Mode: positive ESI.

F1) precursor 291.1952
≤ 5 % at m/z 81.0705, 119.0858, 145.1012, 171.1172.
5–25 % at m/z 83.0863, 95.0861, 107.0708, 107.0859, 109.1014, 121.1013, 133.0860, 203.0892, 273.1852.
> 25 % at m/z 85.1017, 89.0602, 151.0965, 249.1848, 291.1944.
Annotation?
Ion C18H27O3+, likely [M+H]+ of C18H26O3; structure open. RT 10.1 min.
Fragment ions: 81.0705 = C6H9+; 83.0863 = C6H11+; 85.1017 = C6H13+; 95.0861 = C7H11+ loss of C11H16O3; 107.0708 = C4H11O3+ loss of C14H16; 107.0859 = C8H11+ loss of C10H16O3; 109.1014 = C8H13+ loss of C10H14O3; 119.0858 = C9H11+ loss of C9H16O3; 121.1013 = C9H13+ loss of C9H14O3; 145.1012 = C11H13+ loss of C7H14O3; 171.1172 = C13H15+ loss of C5H12O3; 249.1848 = C16H25O2+ loss of C2H2O; 273.1852 = C18H25O2+ loss of H2O; 291.1944 = precursor

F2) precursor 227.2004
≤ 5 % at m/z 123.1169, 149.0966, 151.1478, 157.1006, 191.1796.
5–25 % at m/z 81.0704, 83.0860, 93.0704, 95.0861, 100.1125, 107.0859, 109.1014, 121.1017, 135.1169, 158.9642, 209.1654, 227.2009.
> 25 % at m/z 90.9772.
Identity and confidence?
Ion C14H27O2+, likely [M+H]+ of C14H26O2; structure open. Much of the strong signal is not assigned to this ion. RT 10.0 min.

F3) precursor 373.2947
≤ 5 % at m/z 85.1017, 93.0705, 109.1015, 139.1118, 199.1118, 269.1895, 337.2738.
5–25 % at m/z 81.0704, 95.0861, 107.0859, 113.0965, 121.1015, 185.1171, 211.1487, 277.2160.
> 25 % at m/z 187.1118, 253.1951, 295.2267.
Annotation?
Tentative composition C21H41O5+. This ion alone may not settle the call. RT 10.2 min.
Fragment ions: 81.0704 = C6H9+; 85.1017 = C6H13+; 93.0705 = C7H9+; 95.0861 = C7H11+; 107.0859 = C8H11+; 109.1015 = C8H13+; 113.0965 = C7H13O+; 121.1015 = C9H13+; 139.1118 = C9H15O+; 185.1171 = C10H17O3+ loss of C11H24O2; 187.1118 = C13H15O+ loss of C8H26O4; 277.2160 = C18H29O2+ loss of C3H12O3; 295.2267 = C18H31O3+ loss of C3H10O2; 337.2738 = C21H37O3+ loss of 2 H2O

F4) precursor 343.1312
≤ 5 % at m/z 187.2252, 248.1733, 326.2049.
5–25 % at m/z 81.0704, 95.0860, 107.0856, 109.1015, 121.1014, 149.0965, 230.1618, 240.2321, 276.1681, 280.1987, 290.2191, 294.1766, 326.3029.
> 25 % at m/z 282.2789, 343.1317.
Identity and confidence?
Small ions: 149.0965 C10H13O+, 121.1014 C9H13+, 109.1015 C8H13+, 107.0856 C8H11+, 95.0860 C7H11+, 81.0704 C6H9+. RT 10.0 min.

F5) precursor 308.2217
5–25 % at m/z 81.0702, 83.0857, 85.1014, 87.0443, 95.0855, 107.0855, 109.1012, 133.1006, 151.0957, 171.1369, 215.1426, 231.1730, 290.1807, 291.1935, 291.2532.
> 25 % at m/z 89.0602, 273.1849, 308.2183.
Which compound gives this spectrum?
Neutral losses: H2O + NH3 to 273.1849. Small ions: 109.1012 C8H13+, 107.0855 C8H11+, 95.0855 C7H11+, 89.0602 C4H9O2+, 87.0443 C4H7O2+, 85.1014 C6H13+, 83.0857 C6H11+, 81.0702 C6H9+. RT 10.0 min.

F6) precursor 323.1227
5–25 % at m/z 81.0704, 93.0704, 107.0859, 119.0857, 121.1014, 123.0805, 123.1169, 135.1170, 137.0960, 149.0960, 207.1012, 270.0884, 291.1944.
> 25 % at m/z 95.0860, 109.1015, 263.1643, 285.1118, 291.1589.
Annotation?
Small ions: 149.0960 C10H13O+, 137.0960 C9H13O+, 135.1170 C10H15+, 123.1169 C9H15+, 123.0805 C8H11O+, 121.1014 C9H13+, 119.0857 C9H11+, 109.1015 C8H13+, 107.0859 C8H11+, 95.0860 C7H11+, 93.0704 C7H9+, 81.0704 C6H9+. RT 10.1 min.

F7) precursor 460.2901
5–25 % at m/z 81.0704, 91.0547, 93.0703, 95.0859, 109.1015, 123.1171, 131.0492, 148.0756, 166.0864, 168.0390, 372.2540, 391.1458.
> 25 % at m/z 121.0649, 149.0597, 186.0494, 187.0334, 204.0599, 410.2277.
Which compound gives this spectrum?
Tentative composition C23H42NO8+. This ion alone may not settle the call. RT 9.9 min.

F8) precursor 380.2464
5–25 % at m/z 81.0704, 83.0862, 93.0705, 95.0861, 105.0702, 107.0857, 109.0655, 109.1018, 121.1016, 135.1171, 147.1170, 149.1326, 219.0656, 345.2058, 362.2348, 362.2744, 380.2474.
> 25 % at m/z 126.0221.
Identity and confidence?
Ion C18H38NO5S+, likely [M+H]+ of C18H37NO5S; structure open. RT 10.0 min.
Fragment ions: 81.0704 = C6H9+; 83.0862 = C6H11+; 93.0705 = C7H9+; 95.0861 = C7H11+; 105.0702 = C8H9+; 107.0857 = C8H11+; 109.0655 = C7H9O+; 109.1018 = C8H13+; 121.1016 = C9H13+; 126.0221 = C2H8NO3S+; 135.1171 = C10H15+; 147.1170 = C11H15+; 149.1326 = C11H17+; 380.2474 = precursor
Possible structures for C18H37NO5S [M+H]+ (probability): 2-(16-hydroxyhexadecanoylamino)ethanesulfonic acid, O=C(CCCCCCCCCCCCCCCO)NCCS(=O)(=O)O (18%); CCCCCCCCCCCCCC(O)CC(=O)NCCS(=O)(=O)O (in silico) (10%); other (72%)

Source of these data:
Source given for the study: environmental samples
Instrument: Q Exactive
Preparation in this study: Seawater (400 mL) solid phase extraction on PPL cartridges, eluted with 100% methanol; reverse phase C18 LC-MS/MS on Q Exactive.
Method: C18 reverse phase, Q Exactive
Setting: reef
Depth (m): 10
Extract: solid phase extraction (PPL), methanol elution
Material: seawater dissolved organic matter
Study: DOM samples from Aruba 2019
